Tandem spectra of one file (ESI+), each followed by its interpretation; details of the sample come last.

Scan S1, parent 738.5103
95.082 8
135.116 7
184.074 100 C5H15NO4P+
304.248 7 C16H34NO4+
306.284 7
573.548 6
597.489 91 C39H65O4+
598.491 55
628.274 7
689.442 7
735.453 26
735.574 20
736.465 11
738.502 27 precursor
-> Ion formula probably C41H73NO8P+. Likely class: Glycerophospholipids. RT 11.8 min.

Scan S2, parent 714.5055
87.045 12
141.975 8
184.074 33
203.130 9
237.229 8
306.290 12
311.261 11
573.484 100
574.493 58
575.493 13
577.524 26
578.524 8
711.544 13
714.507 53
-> Ion formula probably C39H73NO8P+. RT 12.3 min.

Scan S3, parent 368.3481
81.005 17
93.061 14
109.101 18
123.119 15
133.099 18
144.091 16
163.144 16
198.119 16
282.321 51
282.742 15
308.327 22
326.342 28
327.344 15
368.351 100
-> Neutral losses: C2H4O2 to 308.327. Small ions: 163.144 C7H19N2O2+. RT 12.3 min.

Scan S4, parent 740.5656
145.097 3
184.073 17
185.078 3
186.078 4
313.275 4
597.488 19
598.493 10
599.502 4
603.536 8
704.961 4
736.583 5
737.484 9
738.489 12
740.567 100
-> Small ions: 145.097 C6H13N2O2+. RT 12.4 min.

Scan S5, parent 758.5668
184.073 100 C5H15NO4P+
185.078 7
264.268 7 C18H34N+
282.278 7
300.287 5
339.284 4
582.545 9 C36H72NO4+
600.558 26 C36H74NO5+
601.562 4
623.505 5
756.489 15
756.556 8
757.004 7
758.570 25 precursor
-> Probably PC 34:2, C42H80NO8P, as [M+H]+. RT 12.4 min.

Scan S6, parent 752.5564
81.031 16
125.000 16 C2H6O4P+
157.105 18
177.119 25
184.074 100 C5H15NO4P+
204.183 17
294.313 14
331.221 15
361.274 73 C23H37O3+
362.275 33
392.292 29 C20H43NO4P+
484.279 18
749.523 43
752.556 96 precursor
-> Ion formula probably C43H79NO7P+. Likely class: Glycerophospholipids. This scan alone may not settle the call. RT 12.8 min.

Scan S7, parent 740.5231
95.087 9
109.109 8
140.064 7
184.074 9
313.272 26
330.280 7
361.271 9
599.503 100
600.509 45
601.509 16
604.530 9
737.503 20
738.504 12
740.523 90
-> Composition C41H75NO8P+; not identified further. RT 13.2 min.

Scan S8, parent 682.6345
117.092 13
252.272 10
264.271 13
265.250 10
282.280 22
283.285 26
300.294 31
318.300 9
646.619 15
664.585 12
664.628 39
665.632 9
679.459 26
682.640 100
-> Small ions: 117.092 C6H13O2+. RT 13.2 min.

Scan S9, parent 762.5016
120.969 11 C2H2O4P+
125.002 6
164.011 19
176.996 5
184.073 100
313.275 6 C19H37O3+
599.504 6
621.487 20
622.489 13
623.514 10
719.456 16
758.576 14
760.583 27
762.509 44 precursor
-> Ion formula probably C41H74NNaO8P+. Likely class: Glycerophospholipids. RT 13.3 min.

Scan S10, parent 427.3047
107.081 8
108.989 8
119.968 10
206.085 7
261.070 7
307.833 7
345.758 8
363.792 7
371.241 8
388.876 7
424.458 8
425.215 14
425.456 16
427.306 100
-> Neutral losses: C4H8 to 371.241. Small ions: 107.081 C3H11N2O2+. RT 13.5 min.

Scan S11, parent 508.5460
135.064 1
254.246 2
256.264 13 C16H34NO+
257.268 1
261.101 1
284.297 7 C18H38NO+
285.301 2
383.938 1
423.397 1
505.335 2
505.820 1
506.351 1
506.536 2
508.549 100 precursor
-> Ion C34H70NO+, likely [M+H]+ of C34H69NO; structure open. RT 13.8 min.
Chance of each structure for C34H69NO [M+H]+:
  30% N-octadecylhexadecanamide, CCCCCCCCCCCCCCCCCCNC(=O)CCCCCCCCCCCCCCC
  25% N-hexadecyloctadecanamide, CCCCCCCCCCCCCCCCCC(=O)NCCCCCCCCCCCCCCCC
  45% other

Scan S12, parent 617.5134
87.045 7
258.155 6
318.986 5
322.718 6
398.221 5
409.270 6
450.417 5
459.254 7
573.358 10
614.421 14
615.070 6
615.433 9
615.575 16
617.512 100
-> Small ions: 87.045 C4H7O2+. RT 13.9 min.

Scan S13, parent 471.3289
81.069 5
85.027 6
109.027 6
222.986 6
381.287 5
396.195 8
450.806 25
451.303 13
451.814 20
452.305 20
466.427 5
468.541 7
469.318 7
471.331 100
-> Small ions: 81.069 C6H9+. RT 14.1 min.

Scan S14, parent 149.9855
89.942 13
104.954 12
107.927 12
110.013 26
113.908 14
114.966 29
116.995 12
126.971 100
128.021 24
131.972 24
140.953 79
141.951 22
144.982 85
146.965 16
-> Likely inorganic or metal-containing ion. RT 14.9 min.

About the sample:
Organism or sample type: Mus musculus
Instrument: maXis
Run details: treatment: saline, Streptococcus; material: small intestine
Study: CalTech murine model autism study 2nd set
